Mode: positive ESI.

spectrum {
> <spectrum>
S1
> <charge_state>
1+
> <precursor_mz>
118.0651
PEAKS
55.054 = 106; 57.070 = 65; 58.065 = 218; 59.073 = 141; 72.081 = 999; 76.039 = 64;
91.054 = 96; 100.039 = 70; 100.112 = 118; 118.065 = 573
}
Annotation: Ion formula C8H8N+; adduct and structure open. Retention 166 s.

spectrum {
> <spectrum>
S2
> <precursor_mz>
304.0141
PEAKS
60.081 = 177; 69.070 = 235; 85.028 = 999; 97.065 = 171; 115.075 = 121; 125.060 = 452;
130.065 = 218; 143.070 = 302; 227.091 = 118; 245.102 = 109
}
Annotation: Low-mass fragments fit 125.060 C7H9O2+, 97.065 C6H9O+, 85.028 C4H5O2+, 69.070 C5H9+, 60.081 C3H10N+. Commonly read as 85.028 (the acylcarnitine marker), though other structures fit. No formula scored well. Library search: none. Retention 170 s.

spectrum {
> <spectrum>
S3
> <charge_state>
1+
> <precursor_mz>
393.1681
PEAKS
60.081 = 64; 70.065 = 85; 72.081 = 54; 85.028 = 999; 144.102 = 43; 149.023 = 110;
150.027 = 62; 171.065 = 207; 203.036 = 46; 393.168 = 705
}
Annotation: Low-mass fragments fit 85.028 C4H5O2+, 72.081 C4H10N+, 70.065 C4H8N+, 60.081 C3H10N+. Commonly read as 85.028 (the acylcarnitine marker), though other structures fit. Tentative formulas, best first: C16H29N2O7S+ (score 0.34, explains 91%). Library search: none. Retention 171 s.

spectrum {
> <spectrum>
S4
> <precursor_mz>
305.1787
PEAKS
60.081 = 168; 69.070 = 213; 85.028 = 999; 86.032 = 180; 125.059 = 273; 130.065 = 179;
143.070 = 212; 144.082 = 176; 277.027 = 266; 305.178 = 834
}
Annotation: Ion C15H22N5O2+, likely [M+H]+ of C15H21N5O2; structure open. The selected precursor is its M+1 isotope peak. Confidence 0.84. Retention 172 s.

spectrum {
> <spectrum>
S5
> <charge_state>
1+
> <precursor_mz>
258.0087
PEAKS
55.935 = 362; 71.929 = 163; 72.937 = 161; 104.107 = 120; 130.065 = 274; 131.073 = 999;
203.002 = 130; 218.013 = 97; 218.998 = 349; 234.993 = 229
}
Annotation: Likely iron adduct ion: FeC11H10N2O2+. Confidence 0.83. Retention 173 s.

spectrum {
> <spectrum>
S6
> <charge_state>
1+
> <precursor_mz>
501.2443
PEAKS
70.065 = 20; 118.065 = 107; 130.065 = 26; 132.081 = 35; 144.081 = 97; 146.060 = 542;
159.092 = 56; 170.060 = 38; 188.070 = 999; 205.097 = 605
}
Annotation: Low-mass fragments fit 159.092 C10H11N2+, 144.081 C10H10N+, 118.065 C8H8N+. Tentative formulas, best first: C23H37N2O10+ (score 0.43, explains 96%); C24H41N2O5S2+ (score 0.13, explains 96%). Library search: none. Retention 173 s.

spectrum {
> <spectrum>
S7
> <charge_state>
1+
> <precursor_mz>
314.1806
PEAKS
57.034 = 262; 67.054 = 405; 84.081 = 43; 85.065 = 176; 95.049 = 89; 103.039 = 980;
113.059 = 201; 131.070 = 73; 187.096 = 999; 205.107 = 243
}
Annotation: Low-mass fragments fit 113.059 C6H9O2+, 103.039 C4H7O3+, 85.065 C5H9O+, 67.054 C5H7+, 57.034 C3H5O+. Tentative formulas, best first: C12H28NO8+ (score 0.75, explains 83%). The first would be C12H24O8 as [M+NH4]+. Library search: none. Retention 174 s.

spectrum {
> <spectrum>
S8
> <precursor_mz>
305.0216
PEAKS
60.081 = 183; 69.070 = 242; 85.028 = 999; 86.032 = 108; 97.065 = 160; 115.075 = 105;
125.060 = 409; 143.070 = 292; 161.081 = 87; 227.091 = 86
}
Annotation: Low-mass fragments fit 97.065 C6H9O+, 85.028 C4H5O2+, 69.070 C5H9+, 60.081 C3H10N+. Commonly read as 85.028 (the acylcarnitine marker), though other structures fit. No formula scored well. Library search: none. Retention 174 s.

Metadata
Sample origin: Mus musculus
Instrument: Q Exactive
Preparation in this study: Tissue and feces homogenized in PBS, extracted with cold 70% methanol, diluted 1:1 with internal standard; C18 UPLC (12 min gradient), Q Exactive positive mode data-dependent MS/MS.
Sample metadata: material: kidney; extract: 70% methanol; genotype: Baat knockout
Project: BAAT knockout mouse metabolome
Repository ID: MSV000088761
